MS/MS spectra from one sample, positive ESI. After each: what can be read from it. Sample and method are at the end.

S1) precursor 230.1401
82.066: 2 = C5H8N+, 107.061: 3 = C6H7N2+, 112.112: 1, 121.973: 1
124.087: 11 = C6H10N3+, 130.123: 13, 148.087: 4 = C8H10N3+ loss of C4H6N2, 149.082: 2 = C7H9N4+ loss of C5H7N
172.087: 1 = C10H10N3+ loss of C2H6N2, 174.112: 1, 189.114: 3 = C10H13N4+ loss of C2H3N, 230.140: 100 = C12H16N5+ precursor
Identity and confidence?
Ion formula probably C12H16N5+. This spectrum alone may not be enough to confirm it. Confidence 0.79. RT = 7.6 min

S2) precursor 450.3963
81.071: 6 = C6H9+, 91.055: 10 = C7H7+, 93.070: 89 = C7H9+, 105.070: 10 = C8H9+
107.086: 14 = C8H11+, 111.081: 6 = C7H11O+, 123.117: 8 = C9H15+, 133.101: 100 = C10H13+
151.112: 70 = C10H15O+, 169.123: 17 = C10H17O2+, 282.280: 4 = C18H36NO+
Which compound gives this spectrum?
Ion formula C28H52NO3+; adduct and structure open. A better scan would help confirm this. Confidence 0.97. RT = 9.4 min

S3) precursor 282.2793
79.055: 7 = C6H7+, 81.071: 30 = C6H9+, 83.050: 6 = C5H7O+, 83.086: 47 = C6H11+
85.102: 9 = C6H13+, 86.061: 7 = C4H8NO+, 93.070: 14 = C7H9+, 95.086: 37 = C7H11+
97.065: 20 = C6H9O+, 97.102: 53 = C7H13+, 100.076: 20 = C5H10NO+, 107.086: 15 = C8H11+
109.102: 27 = C8H13+, 111.081: 18 = C7H11O+, 111.117: 26 = C8H15+, 114.092: 20 = C6H12NO+
121.102: 24 = C9H13+, 123.117: 11 = C9H15+, 125.097: 12 = C8H13O+, 125.133: 6 = C9H17+
128.107: 11 = C7H14NO+, 135.117: 43 = C10H15+, 139.112: 9 = C9H15O+, 142.123: 6 = C8H16NO+
149.133: 26 = C11H17+, 153.128: 6 = C10H17O+, 163.148: 16, 165.164: 6 = C12H21+
170.155: 5 = C10H20NO+, 177.165: 7, 191.179: 6, 226.217: 5 = C14H28NO+ loss of C4H8
240.269: 6 = C16H34N+ loss of C2H2O, 247.242: 39 = C18H31+ loss of H2O + NH3, 265.253: 36 = C18H33O+ loss of NH3, 282.279: 100 = C18H36NO+ precursor
What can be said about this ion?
Tentatively the lipid FA 18:1 amide (C18H35NO, [M+H]+). Confidence 0.52. RT = 8.6 min

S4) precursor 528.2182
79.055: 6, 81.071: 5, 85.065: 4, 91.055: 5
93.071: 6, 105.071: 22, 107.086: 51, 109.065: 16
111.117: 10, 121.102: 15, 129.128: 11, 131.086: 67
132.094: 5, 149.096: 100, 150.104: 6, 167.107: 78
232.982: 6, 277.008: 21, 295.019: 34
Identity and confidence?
Small ions: 131.086 C10H11+, 121.102 C9H13+, 111.117 C8H15+, 107.086 C8H11+, 105.071 C8H9+, 93.071 C7H9+, 91.055 C7H7+, 79.055 C6H7+. RT = 9.0 min

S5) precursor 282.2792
79.055: 9 = C6H7+, 81.071: 33 = C6H9+, 83.086: 48 = C6H11+, 85.102: 8 = C6H13+
86.061: 11 = C4H8NO+, 93.071: 15 = C7H9+, 95.086: 40 = C7H11+, 97.065: 18 = C6H9O+
97.102: 55 = C7H13+, 100.076: 21 = C5H10NO+, 107.086: 18 = C8H11+, 109.102: 24 = C8H13+
111.081: 16 = C7H11O+, 111.117: 26 = C8H15+, 114.092: 22 = C6H12NO+, 121.101: 26 = C9H13+
123.117: 13 = C9H15+, 125.096: 13 = C8H13O+, 125.133: 4 = C9H17+, 128.107: 14 = C7H14NO+
135.117: 31 = C10H15+, 137.132: 5 = C10H17+, 139.112: 9 = C9H15O+, 142.123: 7 = C8H16NO+
149.133: 25 = C11H17+, 151.148: 5 = C11H19+, 153.127: 5 = C10H17O+, 156.138: 5 = C9H18NO+
163.148: 16, 165.164: 5 = C12H21+, 167.143: 4 = C11H19O+, 177.164: 10
191.179: 6, 247.242: 44 = C18H31+ loss of H2O + NH3, 265.253: 34 = C18H33O+ loss of NH3, 282.279: 100 = C18H36NO+ precursor
Identity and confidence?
Tentatively the lipid FA 18:1 amide (C18H35NO, [M+H]+). Confidence 0.52. RT = 8.5 min

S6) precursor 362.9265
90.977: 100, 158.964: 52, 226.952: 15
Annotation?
Reads as salt cluster ion (C5H5O10Na6+). Confidence 0.94. RT = 9.2 min

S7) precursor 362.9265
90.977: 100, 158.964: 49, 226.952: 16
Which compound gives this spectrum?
Reads as salt cluster ion (C5H5O10Na6+). Confidence 0.94. RT = 9.5 min

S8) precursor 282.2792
79.055: 8 = C6H7+, 81.071: 35 = C6H9+, 83.086: 60 = C6H11+, 85.102: 10 = C6H13+
86.061: 11 = C4H8NO+, 93.070: 16 = C7H9+, 95.086: 37 = C7H11+, 97.065: 19 = C6H9O+
97.102: 55 = C7H13+, 100.076: 21 = C5H10NO+, 107.086: 18 = C8H11+, 109.102: 25 = C8H13+
111.081: 19 = C7H11O+, 111.117: 27 = C8H15+, 114.092: 24 = C6H12NO+, 121.101: 28 = C9H13+
123.117: 12 = C9H15+, 125.096: 14 = C8H13O+, 125.133: 6 = C9H17+, 128.107: 13 = C7H14NO+
135.117: 38 = C10H15+, 137.133: 7 = C10H17+, 139.112: 10 = C9H15O+, 142.123: 7 = C8H16NO+
149.133: 25 = C11H17+, 151.148: 5 = C11H19+, 153.127: 6 = C10H17O+, 156.139: 5 = C9H18NO+
163.148: 14, 165.164: 5 = C12H21+, 167.143: 5 = C11H19O+, 177.164: 9
191.180: 7, 247.242: 45 = C18H31+ loss of H2O + NH3, 265.253: 37 = C18H33O+ loss of NH3, 282.279: 100 = C18H36NO+ precursor
What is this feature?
Tentatively the lipid FA 18:1 amide (C18H35NO, [M+H]+). Confidence 0.52. RT = 8.4 min

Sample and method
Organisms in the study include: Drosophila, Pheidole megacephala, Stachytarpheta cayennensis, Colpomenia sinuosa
MS platform: Q Exactive
Material: seawater dissolved organic matter
Extract: methanol (100%)
Latitude and longitude as deposited: 21.64 N, 158.07 W
Method: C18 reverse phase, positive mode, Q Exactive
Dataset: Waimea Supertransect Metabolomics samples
